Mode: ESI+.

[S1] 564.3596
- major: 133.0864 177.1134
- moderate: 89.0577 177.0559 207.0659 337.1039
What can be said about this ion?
Likely dodecaethylene glycol, OCCOCCOCCOCCOCCOCCOCCOCCOCCOCCOCCOCCO (C24H50O13, [M+NH4]+). (p = 0.79). It comes off at 3.8 min.
Chance of each structure for C24H50O13 [M+NH4]+: 79% dodecaethylene glycol, OCCOCCOCCOCCOCCOCCOCCOCCOCCOCCOCCOCCO; 13% COC(COCCOCCOCCOCCOCCOCCOCCOCCOCCOCCO)OC; 5% OCCOCCOCCOCCOCCOCCCCOCCOCCOCCOCCOCCOO; 3% something else
Annotated peaks: 207.0659 C11H11O4+; 133.0864 C6H13O3+

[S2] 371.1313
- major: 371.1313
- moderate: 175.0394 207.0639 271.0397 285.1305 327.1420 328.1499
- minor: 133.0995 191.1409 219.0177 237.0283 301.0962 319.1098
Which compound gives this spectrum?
Likely formula C15H24O9 ([M+Na]+, ion C15H24NaO9+). (p = 0.72). It comes off at 4.0 min.
Chance of each structure for C15H24O9 [M+Na]+: 41% CCC=CCCOC1OC(COC(=O)CC(=O)O)C(O)C(O)C1O; 59% something else
Annotated peaks: 371.1313 C15H24NaO9+ precursor; 327.1420 C14H24NaO7+ loss of CO2; 285.1305 C12H22NaO6+ loss of C3H2O3; 207.0639 C9H12NaO4+; 191.1409 C11H20NaO+; 175.0394 C10H7O3+

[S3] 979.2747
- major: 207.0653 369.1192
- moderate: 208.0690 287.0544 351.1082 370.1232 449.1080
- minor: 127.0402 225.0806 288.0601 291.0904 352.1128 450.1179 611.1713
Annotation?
Tentatively COc1cc(C=CC(=O)OC2C(OC3C(Oc4c(-c5ccc(O)cc5)oc5cc(OC6OC(CO)C(O)C(O)C6O)cc(O)c5c4=O)OC(CO)C(O)C3O)OC(CO)C(O)C2O)cc(OC)c1O or a related isomer (C44H50O25, [M+H]+). Class: Flavonoids. (p = 0.53). It comes off at 3.3 min.
Chance of each structure for C44H50O25 [M+H]+: 11% COc1cc(C=CC(=O)OC2C(OC3C(Oc4c(-c5ccc(O)cc5)oc5cc(OC6OC(CO)C(O)C(O)C6O)cc(O)c5c4=O)OC(CO)C(O)C3O)OC(CO)C(O)C2O)cc(OC)c1O; 10% COc1cc(C=CC(=O)OC2C(Oc3c(-c4ccc(O)cc4)oc4cc(OC5OC(CO)C(O)C(O)C5OC5OC(CO)C(O)C(O)C5O)cc(O)c4c3=O)OC(CO)C(O)C2O)cc(OC)c1O; 4% COc1cc(C=CC(=O)OCC2OC(OC3C(Oc4c(-c5ccc(O)cc5)oc5cc(OC6OC(CO)C(O)C(O)C6O)cc(O)c5c4=O)OC(CO)C(O)C3O)C(O)C(O)C2O)cc(OC)c1O; 75% something else
Annotated peaks: 449.1080 C21H21O11+; 369.1192 C17H21O9+; 351.1082 C17H19O8+; 287.0544 C15H11O6+; 207.0653 C11H11O4+

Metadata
Source given for the study: food metagenome
Mass spectrometer: maXis
Study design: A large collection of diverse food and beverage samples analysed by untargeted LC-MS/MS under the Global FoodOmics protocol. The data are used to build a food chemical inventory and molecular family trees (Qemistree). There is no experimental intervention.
Material: brussel sprout
Method: dilution 1x
Dataset: GFOP - subsets - Qemistree
Keywords: food, global foodomics
